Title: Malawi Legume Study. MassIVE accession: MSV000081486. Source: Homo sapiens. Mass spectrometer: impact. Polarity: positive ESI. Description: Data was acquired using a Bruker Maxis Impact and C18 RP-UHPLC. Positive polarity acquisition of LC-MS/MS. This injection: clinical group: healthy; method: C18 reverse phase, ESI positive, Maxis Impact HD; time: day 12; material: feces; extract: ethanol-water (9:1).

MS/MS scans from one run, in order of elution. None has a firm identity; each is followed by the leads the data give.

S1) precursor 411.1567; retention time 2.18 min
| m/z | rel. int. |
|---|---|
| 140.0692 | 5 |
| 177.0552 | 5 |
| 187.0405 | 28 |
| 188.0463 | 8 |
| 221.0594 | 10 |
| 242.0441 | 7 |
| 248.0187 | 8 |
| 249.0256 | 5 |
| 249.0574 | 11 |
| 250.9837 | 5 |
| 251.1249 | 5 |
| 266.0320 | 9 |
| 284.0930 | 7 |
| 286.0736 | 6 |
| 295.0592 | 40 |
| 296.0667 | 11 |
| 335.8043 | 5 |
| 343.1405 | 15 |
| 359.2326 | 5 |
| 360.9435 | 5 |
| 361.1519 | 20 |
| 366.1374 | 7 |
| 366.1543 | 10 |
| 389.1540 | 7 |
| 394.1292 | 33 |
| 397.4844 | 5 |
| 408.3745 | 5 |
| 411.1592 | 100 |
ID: Tentative composition C22H23N2O6+.

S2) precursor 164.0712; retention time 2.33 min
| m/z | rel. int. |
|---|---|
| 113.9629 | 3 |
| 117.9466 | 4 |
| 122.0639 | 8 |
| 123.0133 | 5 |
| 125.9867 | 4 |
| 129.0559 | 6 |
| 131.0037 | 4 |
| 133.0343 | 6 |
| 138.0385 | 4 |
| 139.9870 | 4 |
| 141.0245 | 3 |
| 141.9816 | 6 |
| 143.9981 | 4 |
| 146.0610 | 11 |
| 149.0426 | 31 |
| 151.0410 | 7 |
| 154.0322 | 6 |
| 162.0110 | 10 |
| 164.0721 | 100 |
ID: Tentative composition C9H10NO2+.

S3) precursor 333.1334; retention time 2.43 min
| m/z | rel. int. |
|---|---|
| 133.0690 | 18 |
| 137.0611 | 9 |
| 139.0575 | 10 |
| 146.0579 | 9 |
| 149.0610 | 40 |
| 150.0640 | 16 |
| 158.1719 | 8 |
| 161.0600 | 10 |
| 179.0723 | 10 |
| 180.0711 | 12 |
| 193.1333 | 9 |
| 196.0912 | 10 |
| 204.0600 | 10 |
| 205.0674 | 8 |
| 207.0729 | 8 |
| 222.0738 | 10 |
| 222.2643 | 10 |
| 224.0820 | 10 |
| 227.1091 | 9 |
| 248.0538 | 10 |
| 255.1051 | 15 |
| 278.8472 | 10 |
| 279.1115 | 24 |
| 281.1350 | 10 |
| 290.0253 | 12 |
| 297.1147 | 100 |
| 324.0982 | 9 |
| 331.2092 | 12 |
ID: Tentative composition C18H21O6+.

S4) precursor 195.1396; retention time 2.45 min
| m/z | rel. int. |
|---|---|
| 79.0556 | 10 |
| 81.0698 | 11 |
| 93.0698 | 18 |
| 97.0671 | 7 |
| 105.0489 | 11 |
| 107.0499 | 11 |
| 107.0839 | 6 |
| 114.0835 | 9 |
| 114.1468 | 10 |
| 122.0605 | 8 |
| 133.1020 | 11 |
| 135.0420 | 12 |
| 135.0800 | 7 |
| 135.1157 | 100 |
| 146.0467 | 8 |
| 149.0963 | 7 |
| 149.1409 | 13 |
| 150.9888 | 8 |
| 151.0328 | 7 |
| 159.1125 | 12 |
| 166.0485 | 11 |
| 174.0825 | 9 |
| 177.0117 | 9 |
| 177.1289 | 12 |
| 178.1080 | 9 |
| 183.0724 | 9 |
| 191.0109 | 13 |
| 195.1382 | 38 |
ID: Tentative composition C12H19O2+.

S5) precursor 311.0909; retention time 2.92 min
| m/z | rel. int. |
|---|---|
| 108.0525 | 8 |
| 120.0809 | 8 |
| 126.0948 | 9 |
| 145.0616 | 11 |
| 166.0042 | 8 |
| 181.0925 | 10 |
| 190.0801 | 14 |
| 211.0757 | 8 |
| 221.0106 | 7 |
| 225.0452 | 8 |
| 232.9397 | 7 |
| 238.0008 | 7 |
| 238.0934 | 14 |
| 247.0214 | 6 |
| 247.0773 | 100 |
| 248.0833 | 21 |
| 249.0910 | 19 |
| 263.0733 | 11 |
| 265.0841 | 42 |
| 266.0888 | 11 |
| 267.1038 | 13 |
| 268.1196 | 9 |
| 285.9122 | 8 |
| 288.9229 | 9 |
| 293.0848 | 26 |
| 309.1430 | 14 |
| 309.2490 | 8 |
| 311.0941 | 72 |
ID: The ion is C18H15O5+.

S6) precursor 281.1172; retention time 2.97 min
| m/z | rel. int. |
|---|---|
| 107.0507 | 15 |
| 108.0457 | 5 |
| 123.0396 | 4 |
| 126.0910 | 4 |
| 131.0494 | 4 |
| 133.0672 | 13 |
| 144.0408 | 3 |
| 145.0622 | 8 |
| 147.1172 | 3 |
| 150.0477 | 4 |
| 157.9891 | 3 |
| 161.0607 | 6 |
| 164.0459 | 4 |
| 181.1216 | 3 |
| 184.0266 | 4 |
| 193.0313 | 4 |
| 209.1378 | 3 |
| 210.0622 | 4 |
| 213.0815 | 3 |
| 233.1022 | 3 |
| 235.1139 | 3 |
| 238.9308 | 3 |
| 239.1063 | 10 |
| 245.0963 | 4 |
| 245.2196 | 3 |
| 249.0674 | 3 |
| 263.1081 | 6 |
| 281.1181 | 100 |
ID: The ion is C18H17O3+.

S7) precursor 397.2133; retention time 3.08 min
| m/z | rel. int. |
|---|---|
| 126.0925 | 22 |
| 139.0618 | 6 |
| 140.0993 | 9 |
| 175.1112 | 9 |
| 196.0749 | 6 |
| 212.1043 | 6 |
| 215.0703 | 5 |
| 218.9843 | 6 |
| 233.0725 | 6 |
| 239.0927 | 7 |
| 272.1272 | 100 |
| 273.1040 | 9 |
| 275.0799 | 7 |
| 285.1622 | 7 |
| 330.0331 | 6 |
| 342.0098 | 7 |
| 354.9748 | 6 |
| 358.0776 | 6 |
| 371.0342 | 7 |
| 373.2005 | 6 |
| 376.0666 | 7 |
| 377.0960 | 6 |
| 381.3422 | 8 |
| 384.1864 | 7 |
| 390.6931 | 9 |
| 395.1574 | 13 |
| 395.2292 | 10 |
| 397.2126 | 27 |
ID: Tentative composition C23H29N2O4+. This scan alone may not settle the call.

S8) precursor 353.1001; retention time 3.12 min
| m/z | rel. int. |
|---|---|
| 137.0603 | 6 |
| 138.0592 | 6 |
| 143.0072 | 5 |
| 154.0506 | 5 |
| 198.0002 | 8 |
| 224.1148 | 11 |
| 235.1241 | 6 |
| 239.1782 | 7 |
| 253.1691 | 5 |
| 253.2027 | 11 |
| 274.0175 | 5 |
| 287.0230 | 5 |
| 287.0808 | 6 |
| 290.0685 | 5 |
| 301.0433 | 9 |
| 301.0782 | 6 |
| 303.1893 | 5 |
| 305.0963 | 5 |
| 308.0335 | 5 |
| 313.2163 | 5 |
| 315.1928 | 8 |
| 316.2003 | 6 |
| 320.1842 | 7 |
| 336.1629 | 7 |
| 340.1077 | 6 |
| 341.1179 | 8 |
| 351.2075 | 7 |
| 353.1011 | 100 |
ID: Tentative composition C18H18NaO6+. Another ion of the same compound would help confirm this.

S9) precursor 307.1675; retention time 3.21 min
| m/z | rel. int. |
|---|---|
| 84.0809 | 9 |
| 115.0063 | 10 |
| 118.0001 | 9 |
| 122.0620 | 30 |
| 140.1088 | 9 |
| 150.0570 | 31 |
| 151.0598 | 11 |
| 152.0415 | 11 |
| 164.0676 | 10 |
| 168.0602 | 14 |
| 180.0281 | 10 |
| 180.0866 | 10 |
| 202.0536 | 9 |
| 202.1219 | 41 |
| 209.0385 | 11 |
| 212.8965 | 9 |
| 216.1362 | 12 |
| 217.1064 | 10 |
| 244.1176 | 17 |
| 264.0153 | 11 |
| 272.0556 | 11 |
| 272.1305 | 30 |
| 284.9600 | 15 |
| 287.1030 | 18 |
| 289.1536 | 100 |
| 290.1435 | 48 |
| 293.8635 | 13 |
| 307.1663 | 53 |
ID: Tentative composition C16H23N2O4+. This scan alone may not settle the call.

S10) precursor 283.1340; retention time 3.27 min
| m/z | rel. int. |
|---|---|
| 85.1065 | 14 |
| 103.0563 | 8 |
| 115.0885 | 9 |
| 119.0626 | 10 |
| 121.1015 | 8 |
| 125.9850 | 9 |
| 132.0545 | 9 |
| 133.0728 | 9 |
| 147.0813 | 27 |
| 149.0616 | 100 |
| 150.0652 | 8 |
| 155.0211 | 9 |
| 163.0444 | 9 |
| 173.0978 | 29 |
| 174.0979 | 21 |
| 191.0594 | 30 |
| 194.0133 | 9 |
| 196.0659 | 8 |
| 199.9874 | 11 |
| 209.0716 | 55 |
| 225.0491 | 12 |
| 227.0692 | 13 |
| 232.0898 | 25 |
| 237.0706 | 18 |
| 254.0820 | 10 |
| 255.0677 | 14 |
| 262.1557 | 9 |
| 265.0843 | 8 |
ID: Likely formula C18H18O3 ([M+H]+, ion C18H19O3+).

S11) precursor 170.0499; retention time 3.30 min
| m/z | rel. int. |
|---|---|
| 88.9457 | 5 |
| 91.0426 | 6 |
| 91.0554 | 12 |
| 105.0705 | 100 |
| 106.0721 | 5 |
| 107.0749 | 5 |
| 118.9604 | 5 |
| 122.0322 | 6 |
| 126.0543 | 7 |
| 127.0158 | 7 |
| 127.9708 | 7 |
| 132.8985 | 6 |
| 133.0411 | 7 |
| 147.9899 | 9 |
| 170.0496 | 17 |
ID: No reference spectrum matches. No formula scored well. Small ions: 105.0705 C8H9+, 91.0554 C7H7+.

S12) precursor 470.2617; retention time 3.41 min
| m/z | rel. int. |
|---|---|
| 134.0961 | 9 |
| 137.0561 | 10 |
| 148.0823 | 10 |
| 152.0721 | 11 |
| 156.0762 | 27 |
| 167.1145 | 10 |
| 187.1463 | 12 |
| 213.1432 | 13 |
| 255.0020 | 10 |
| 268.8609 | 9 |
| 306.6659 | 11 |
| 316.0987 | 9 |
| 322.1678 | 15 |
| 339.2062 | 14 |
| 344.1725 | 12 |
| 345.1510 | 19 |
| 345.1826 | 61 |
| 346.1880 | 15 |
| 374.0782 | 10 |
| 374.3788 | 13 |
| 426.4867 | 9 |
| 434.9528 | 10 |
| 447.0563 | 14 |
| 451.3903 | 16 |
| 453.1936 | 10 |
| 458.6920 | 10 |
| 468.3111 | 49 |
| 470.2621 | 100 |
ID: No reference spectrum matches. No formula scored well. Small ions: 152.0721 C8H10NO2+.

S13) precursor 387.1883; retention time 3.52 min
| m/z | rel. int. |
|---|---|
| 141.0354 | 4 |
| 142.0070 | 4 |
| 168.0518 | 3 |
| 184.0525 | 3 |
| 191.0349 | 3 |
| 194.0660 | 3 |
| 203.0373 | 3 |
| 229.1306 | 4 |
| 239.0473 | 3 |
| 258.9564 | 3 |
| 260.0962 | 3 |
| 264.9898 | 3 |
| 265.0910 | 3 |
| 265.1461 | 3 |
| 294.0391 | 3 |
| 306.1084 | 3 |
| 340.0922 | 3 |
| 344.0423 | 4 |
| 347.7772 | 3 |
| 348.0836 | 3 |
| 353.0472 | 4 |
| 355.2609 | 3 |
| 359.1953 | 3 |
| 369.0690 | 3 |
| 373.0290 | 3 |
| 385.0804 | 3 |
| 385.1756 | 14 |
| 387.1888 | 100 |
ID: Tentative composition C19H28N2NaO5+. Another ion of the same compound would help confirm this.

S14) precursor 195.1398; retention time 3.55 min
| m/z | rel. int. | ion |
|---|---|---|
| 79.0546 | 23 | C6H7+ |
| 93.0713 | 14 | C7H9+ |
| 107.0480 | 11 |  |
| 107.0863 | 9 | C8H11+ loss of C4H8O2 |
| 108.0909 | 6 |  |
| 119.0594 | 6 |  |
| 125.0595 | 19 | C7H9O2+ loss of C5H10 |
| 126.0638 | 5 |  |
| 133.0975 | 6 |  |
| 134.9436 | 6 |  |
| 135.0446 | 23 |  |
| 135.0779 | 8 |  |
| 135.1173 | 100 | C10H15+ loss of C2H4O2 |
| 136.1178 | 7 |  |
| 139.0769 | 32 | C8H11O2+ loss of C4H8 |
| 140.0768 | 6 |  |
| 148.9913 | 4 |  |
| 149.0925 | 6 |  |
| 149.1366 | 24 |  |
| 151.1493 | 6 | C11H19+ loss of CO2 |
| 162.0334 | 6 |  |
| 165.1303 | 8 |  |
| 173.0866 | 9 |  |
| 177.0334 | 4 |  |
| 177.1280 | 6 | C12H17O+ loss of H2O |
| 185.0419 | 7 |  |
| 190.9958 | 7 |  |
| 195.1375 | 43 | precursor |
ID: Likely formula C12H18O2 ([M+H]+, ion C12H19O2+). This scan alone may not settle the call. (p = 0.75).
Structure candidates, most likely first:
  C=C(C)C1CC=C(C)C(OC(C)=O)C1 as [M+H]+: 0.06
  6-pentyl-8-oxabicyclo[3.2.1]oct-6-en-3-one, CCCCCC1=CC2CC(=O)CC1O2 as [M+H]+: 0.06
  Dihydrojasmonic Acid, CCCCCC1C(=O)CCC1CC(=O)O as [M+H-H2O]+: 0.04
  not listed: 0.84

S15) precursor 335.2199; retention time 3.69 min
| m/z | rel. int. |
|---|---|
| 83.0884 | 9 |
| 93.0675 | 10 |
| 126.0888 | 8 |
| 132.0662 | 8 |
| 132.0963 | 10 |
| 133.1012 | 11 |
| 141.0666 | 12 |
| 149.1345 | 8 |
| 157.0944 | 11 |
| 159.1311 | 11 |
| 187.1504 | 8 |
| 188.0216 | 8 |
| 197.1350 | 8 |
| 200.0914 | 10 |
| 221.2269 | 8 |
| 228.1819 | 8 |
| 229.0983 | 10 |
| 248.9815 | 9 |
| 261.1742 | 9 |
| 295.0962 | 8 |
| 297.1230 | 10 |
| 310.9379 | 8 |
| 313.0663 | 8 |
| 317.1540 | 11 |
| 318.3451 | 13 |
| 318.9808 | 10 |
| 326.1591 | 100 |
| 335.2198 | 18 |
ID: Tentative composition C20H31O4+. This scan alone may not settle the call. Some main peaks are unassigned, so the spectrum may be mixed.
